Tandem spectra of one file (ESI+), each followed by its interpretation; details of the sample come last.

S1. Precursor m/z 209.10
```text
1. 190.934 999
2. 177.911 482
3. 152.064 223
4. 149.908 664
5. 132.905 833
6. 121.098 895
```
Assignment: Reads as inorganic or metal-containing ion. It comes off at 17.9 min.

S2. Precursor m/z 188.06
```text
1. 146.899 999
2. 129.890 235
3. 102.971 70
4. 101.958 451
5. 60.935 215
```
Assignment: Reads as inorganic or metal-containing ion. A better scan would help confirm this. It comes off at 18.0 min.

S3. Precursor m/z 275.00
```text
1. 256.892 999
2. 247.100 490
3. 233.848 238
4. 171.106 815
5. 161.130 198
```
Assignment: Reads as inorganic or metal-containing ion. A better scan would help confirm this. It comes off at 18.0 min.

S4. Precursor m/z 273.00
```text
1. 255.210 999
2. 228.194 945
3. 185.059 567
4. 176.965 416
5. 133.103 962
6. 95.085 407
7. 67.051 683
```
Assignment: Reads as inorganic or metal-containing ion. A better scan would help confirm this. It comes off at 18.0 min.

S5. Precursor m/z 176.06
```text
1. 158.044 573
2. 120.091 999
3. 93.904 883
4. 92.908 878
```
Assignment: Reads as inorganic or metal-containing ion. A better scan would help confirm this. It comes off at 18.0 min.

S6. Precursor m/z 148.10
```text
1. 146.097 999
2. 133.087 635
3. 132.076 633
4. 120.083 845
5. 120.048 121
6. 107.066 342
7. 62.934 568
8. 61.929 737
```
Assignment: Reads as inorganic or metal-containing ion. A better scan would help confirm this. It comes off at 18.0 min.

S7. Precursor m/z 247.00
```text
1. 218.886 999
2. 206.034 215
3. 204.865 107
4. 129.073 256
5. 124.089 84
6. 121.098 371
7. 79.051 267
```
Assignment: Reads as inorganic or metal-containing ion. A better scan would help confirm this. It comes off at 18.0 min.

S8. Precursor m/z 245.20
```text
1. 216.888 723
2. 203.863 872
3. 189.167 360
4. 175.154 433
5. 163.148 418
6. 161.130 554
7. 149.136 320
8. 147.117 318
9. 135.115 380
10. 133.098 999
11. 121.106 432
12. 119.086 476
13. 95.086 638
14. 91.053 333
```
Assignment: Reads as inorganic or metal-containing ion. A better scan would help confirm this. It comes off at 18.0 min.

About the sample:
Species: Mus musculus
Instrument: ABI Sciex 5600 TripleTOF
Material: serum
Genotype: Ahr knockout (Ahr-/-)
Treatment: none (chow diet)
Run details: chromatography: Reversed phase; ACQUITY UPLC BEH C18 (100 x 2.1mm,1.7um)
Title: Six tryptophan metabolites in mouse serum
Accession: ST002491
